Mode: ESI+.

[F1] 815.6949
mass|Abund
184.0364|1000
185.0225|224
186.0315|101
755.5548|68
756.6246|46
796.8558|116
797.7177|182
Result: Tentative composition C47H94N2O6P+. What was isolated is the M+2 isotope of that ion. Eluted at 23.4 min.

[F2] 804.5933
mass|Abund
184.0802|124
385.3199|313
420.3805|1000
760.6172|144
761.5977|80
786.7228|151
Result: Tentative composition C47H83NO7P+. A better scan would help confirm this. Eluted at 23.0 min.

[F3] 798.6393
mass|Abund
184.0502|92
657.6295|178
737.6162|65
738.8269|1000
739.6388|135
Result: Tentative composition C46H89NO7P+. A better scan would help confirm this. Much of the strong signal is not assigned to this ion. Eluted at 23.1 min.

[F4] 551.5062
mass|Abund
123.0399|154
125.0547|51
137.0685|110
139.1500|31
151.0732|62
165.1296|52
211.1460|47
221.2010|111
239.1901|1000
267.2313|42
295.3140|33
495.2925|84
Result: Composition C35H67O4+; not identified further. A better scan would help confirm this. Much of the strong signal is not assigned to this ion. Eluted at 23.4 min.

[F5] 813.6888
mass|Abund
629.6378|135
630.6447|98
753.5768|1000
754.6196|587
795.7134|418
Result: Tentative composition C47H94N2O6P+. A better scan would help confirm this. Much of the strong signal is not assigned to this ion. Eluted at 23.3 min.

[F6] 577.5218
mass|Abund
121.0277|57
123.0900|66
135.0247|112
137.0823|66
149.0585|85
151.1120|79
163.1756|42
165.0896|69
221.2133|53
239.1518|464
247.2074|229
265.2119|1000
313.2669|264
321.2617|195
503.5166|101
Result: Tentative composition C37H69O4+. A better scan would help confirm this. Much of the strong signal is not assigned to this ion. Eluted at 23.4 min.

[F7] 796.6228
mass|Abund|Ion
146.9827|671|C2H5NaO4P+
184.0745|38|
591.5746|516|C39H75O3+
613.5566|269|C39H74NaO3+
737.5500|1000|C41H79NaO7P+
Result: Tentative composition C44H88NNaO7P+. Likely class: Glycerophospholipids. Estimated probability 0.80. Eluted at 23.2 min.

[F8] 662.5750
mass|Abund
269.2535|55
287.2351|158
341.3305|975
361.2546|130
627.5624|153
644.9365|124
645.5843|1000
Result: Tentative composition C41H76NO5+. Eluted at 23.5 min.

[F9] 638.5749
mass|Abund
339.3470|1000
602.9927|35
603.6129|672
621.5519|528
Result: Tentative composition C39H76NO5+. Eluted at 23.5 min.

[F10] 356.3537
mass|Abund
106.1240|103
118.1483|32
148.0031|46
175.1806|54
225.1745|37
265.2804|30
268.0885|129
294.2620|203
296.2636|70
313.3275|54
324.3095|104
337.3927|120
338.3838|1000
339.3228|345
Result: Tentative composition C22H46NO2+. Much of the strong signal is not assigned to this ion. Eluted at 23.2 min.

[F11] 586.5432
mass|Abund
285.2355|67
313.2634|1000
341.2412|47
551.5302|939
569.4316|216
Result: Composition C35H72NO5+; not identified further. Likely class: Glycerolipids. A better scan would help confirm this. Estimated probability 0.98. Eluted at 23.4 min.

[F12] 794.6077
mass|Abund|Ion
95.0862|56|C7H11+
97.0655|40|
97.1018|36|
109.1019|38|
120.9669|33|
121.1020|50|C9H13+
135.1178|43|C10H15+
146.9828|1000|C2H5NaO4P+
164.0095|62|C2H8NNaO4P+
279.2702|135|C19H35O+
307.3017|173|C21H39O+
589.5594|195|C39H73O3+
611.5416|151|
631.5701|44|C41H75O4+
653.5521|65|
735.5351|762|C41H77NaO7P+
794.6089|105|C44H86NNaO7P+ precursor
Result: Tentatively the lipid PC O-36:2 (C44H86NO7P, [M+Na]+). Estimated probability 0.64. Eluted at 22.9 min.

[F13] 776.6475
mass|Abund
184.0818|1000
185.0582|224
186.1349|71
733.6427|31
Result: Tentative composition C44H89NO7P+. What was isolated is the M+2 isotope of that ion. Eluted at 23.2 min.

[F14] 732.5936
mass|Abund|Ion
95.0860|51|C7H11+
97.1017|57|C7H13+
99.1173|65|C7H15+
111.1176|32|
113.1328|40|C8H17+
121.1017|32|
127.1490|34|
184.0744|881|C5H15NO4P+
247.2424|32|
265.2552|62|
308.2962|94|C20H38NO+
339.2895|87|
340.2943|100|
341.2982|72|
367.3225|70|C23H43O3+
368.3262|146|
369.3295|113|
591.5748|1000|C39H75O3+
Result: Tentative composition C41H83NO7P+. Likely class: Glycerophospholipids. Estimated probability 0.81. Eluted at 23.4 min.

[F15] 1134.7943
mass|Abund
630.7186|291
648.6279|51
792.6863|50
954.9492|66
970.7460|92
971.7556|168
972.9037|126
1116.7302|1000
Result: Tentative composition C60H112NO18+. A better scan would help confirm this. Eluted at 22.9 min.

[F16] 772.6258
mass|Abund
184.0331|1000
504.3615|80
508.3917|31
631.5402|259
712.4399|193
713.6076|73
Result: Tentative composition C44H87NO7P+. Eluted at 23.0 min.

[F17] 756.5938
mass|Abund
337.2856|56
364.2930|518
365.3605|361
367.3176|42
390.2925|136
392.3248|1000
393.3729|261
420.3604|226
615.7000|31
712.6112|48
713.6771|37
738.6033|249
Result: Tentative composition C43H83NO7P+. Eluted at 23.4 min.

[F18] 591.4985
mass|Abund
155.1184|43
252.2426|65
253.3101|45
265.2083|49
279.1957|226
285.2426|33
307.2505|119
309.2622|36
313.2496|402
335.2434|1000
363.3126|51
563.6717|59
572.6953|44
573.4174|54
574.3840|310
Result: Tentative composition C35H68NaO5+. This ion alone may not settle the call. Eluted at 23.4 min.

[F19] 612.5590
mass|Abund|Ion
313.2803|829|
339.2909|823|C21H39O3+
577.5461|1000|
594.0757|38|
595.4976|673|
Result: Tentative composition C37H74NO5+. Likely class: Glycerolipids. Estimated probability 0.85. Eluted at 23.4 min.

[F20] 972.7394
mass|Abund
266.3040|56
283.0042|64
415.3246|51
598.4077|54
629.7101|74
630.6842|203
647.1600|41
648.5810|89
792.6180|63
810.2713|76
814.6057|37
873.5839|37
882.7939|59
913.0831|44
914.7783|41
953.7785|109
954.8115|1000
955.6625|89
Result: Tentative composition C54H102NO13+. A better scan would help confirm this. Eluted at 23.2 min.

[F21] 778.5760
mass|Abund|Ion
95.0861|147|C7H11+
109.1018|109|C8H13+
120.9669|732|
121.1019|110|C9H13+
135.1177|92|C10H15+
145.9987|141|C2H6NNaO3P+
146.9827|99|C2H5NaO4P+
164.0094|1000|C2H8NNaO4P+
262.2546|283|C18H32N+
279.2701|382|C19H35O+
417.2405|87|C19H39NaO6P+
495.2878|293|C25H45NaO6P+
615.5750|251|C41H75O3+
637.5571|344|
653.6078|261|
654.6110|181|
735.5345|807|C41H77NaO7P+
778.5717|187|C43H82NNaO7P+ precursor
Result: Likely formula C43H82NO7P ([M+Na]+, ion C43H82NNaO7P+). Likely class: Glycerophospholipids. Estimated probability 0.78. Eluted at 23.3 min.

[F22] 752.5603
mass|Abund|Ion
95.0861|95|C7H11+
97.0654|90|C6H9O+
97.1018|75|C7H13+
109.1019|73|C8H13+
120.9669|609|
121.1020|96|C9H13+
135.1178|92|C10H15+
145.9988|141|C2H6NNaO3P+
164.0094|1000|C2H8NNaO4P+
250.2546|73|C17H32N+
265.2544|70|C18H33O+
307.3015|394|C21H39O+
441.2404|281|C21H39NaO6P+
445.2720|80|C21H43NaO6P+
589.5593|331|C39H73O3+
611.5413|274|C39H72NaO3+
709.5189|986|C39H75NaO7P+
752.5604|137|C41H80NNaO7P+ precursor
Result: Likely formula C41H80NO7P ([M+Na]+, ion C41H80NNaO7P+). Likely class: Glycerophospholipids. A better scan would help confirm this. Estimated probability 0.84. Eluted at 23.2 min.

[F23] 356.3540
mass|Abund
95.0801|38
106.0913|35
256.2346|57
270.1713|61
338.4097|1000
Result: Composition C22H46NO2+; not identified further. Much of the strong signal is not assigned to this ion. Eluted at 23.5 min.

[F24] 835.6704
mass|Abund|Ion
652.6865|122|
776.6379|1000|C47H87NO5P+
777.4037|363|
Result: Probably SM 42:2;O2, C47H93N2O6P, as [M+Na]+. A better scan would help confirm this. Estimated probability 0.89. Eluted at 23.4 min.

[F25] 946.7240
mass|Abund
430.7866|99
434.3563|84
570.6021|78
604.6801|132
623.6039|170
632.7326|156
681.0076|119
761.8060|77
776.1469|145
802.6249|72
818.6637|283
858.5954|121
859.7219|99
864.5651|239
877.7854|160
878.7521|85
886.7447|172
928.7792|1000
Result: Tentative composition C52H100NO13+. A better scan would help confirm this. Eluted at 23.3 min.

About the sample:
Species: Homo sapiens
Mass spectrometer: LTQ Orbitrap Velos
Preparation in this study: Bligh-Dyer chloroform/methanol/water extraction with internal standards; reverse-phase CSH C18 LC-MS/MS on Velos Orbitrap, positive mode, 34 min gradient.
Time: 48 h
Treatment: viral protein orf9c plasmid
Material: cells
Strain: HEK293T
Project: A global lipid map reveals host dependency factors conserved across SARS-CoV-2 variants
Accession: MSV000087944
